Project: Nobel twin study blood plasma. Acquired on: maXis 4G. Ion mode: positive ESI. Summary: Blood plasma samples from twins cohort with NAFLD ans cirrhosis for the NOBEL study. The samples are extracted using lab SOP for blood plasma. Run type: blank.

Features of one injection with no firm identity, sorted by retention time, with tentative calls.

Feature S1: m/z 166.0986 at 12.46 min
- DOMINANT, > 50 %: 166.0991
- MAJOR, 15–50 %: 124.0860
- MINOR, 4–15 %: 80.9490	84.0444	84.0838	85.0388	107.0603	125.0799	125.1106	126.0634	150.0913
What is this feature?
Low-mass fragments fit 107.0603 C6H7N2+, 84.0444 C4H6NO+. Often a marker: 84.0444 (glutamate or glutamine fragment); isomers are possible. No formula scored well. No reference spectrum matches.

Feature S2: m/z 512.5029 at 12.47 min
- DOMINANT, > 50 %: 512.5042 [precursor]
- MAJOR, 15–50 %: 256.2641 [C16H34NO+]	283.2631 [C18H35O2+]
- MINOR, 4–15 %: 123.1171 [C9H15+]	144.0775	216.0302	257.2606	274.2741 [C16H36NO2+]	284.2686	320.1740
- TRACE, ≤ 4 %: 190.9046	331.1710	346.8083	371.1114
Annotation?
Ion formula probably C32H66NO3+.

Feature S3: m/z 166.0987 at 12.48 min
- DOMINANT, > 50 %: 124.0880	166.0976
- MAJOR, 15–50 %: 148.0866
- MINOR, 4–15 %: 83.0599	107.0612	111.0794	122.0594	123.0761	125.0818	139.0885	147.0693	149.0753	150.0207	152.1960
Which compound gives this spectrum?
C8H12N3O+; most likely C8H11N3O as [M+H]+. No structure assigned.

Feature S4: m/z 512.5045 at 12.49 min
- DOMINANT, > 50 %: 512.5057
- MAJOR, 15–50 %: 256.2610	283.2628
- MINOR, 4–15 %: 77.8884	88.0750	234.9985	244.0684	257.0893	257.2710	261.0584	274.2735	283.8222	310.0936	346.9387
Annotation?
Ion formula probably C32H66NO3+.

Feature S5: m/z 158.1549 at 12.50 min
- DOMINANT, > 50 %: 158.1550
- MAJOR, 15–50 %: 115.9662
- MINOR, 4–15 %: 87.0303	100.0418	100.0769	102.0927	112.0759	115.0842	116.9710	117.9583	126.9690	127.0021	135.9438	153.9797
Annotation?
Ion formula probably C9H20NO+. This spectrum alone may not be enough to confirm it.

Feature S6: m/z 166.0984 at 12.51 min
- DOMINANT, > 50 %: 166.0971 [precursor]
- MAJOR, 15–50 %: 124.0877 [C6H10N3+]
- MINOR, 4–15 %: 83.0589	84.0450 [C4H6NO+]	108.0567 [C7H8O+•]	123.0379	123.0541	125.0608	125.0821	126.0899	137.0957 [C7H11N3+•]
- TRACE, ≤ 4 %: 84.0902	148.0740
What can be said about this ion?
C8H12N3O+; most likely C8H11N3O as [M+H]+. No structure assigned. A better scan would help confirm this.
Chance of each structure for C8H11N3O [M+H]+: N-(2,4-diaminophenyl)acetamide, CC(=O)Nc1ccc(N)cc1N 0.04; CC(=O)Nc1ccc(C)c(N)n1 (in silico) 0.03; CC(=O)Nc1nc(N)ccc1C (in silico) 0.03; CC(=O)Nc1cc(C)cc(N)n1 (in silico) 0.03; none of these 0.87

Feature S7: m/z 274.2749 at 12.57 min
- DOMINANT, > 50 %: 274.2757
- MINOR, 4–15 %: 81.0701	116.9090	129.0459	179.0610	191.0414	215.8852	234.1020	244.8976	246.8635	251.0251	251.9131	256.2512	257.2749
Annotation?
Ion formula probably C16H36NO2+. A better scan would help confirm this.

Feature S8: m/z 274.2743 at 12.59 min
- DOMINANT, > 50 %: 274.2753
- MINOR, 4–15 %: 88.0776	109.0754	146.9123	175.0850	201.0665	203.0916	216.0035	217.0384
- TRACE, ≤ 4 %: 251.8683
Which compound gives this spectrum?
Ion formula probably C16H36NO2+.
